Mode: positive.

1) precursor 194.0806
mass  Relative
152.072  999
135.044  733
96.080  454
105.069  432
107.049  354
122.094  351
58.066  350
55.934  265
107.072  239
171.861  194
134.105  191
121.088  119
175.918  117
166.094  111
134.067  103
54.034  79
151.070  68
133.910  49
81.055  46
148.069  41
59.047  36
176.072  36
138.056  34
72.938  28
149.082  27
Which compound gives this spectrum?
C10H12NO3+; most likely C10H11NO3 as [M+H]+. No structure assigned. Confidence 0.82.
Assigned peaks: 152.072 C8H10NO2+; 135.044 C8H7O2+; 121.088 C8H11N+•; 107.072 C7H9N+•; 107.049 C7H7O+; 105.069 C8H9+; 96.080 C6H10N+; 58.066 C3H8N+; 54.034 C3H4N+
Chance of each structure for C10H11NO3 [M+H]+: N-[(E)-2-(2,5-dihydroxyphenyl)ethenyl]acetamide, CC(=O)NC=Cc1cc(O)ccc1O, p=0.23; N-acetyldopamine quinone methide, CC(=O)NCC=C1C=CC(=O)C(O)=C1, p=0.08; N-[2-(3,6-dioxocyclohexa-1,4-dien-1-yl)ethyl]acetamide, CC(=O)NCCC1=CC(=O)C=CC1=O, p=0.04; none of these, p=0.65

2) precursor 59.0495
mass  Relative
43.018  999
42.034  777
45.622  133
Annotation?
Ion formula C3H7O+; adduct and structure open. Confidence 0.92.
Assigned peaks: 43.018 C2H3O+
Chance of each structure for C3H6O [M+H]+: Propanal, CCC=O, p=0.07; acetone, CC(C)=O, p=0.06; Allyl alcohol, C=CCO, p=0.04; Propylene oxide, CC1CO1, p=0.04; none of these, p=0.79

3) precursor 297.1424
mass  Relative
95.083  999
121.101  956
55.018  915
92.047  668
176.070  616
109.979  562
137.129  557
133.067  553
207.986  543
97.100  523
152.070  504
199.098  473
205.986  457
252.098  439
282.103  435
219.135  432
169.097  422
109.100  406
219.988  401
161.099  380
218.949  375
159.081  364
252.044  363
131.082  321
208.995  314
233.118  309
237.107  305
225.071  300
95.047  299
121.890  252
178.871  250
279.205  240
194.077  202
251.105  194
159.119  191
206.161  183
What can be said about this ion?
Small ions: 121.101 C9H13+, 55.018 C3H3O+.

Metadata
Source: Homo sapiens
Mass spectrometer: 6545 Q-TOF LC/MS
Study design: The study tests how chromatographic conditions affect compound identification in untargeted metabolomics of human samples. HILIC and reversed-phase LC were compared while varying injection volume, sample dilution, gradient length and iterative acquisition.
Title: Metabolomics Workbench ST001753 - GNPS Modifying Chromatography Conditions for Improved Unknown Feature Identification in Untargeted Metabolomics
Tags: GNPS
MassIVE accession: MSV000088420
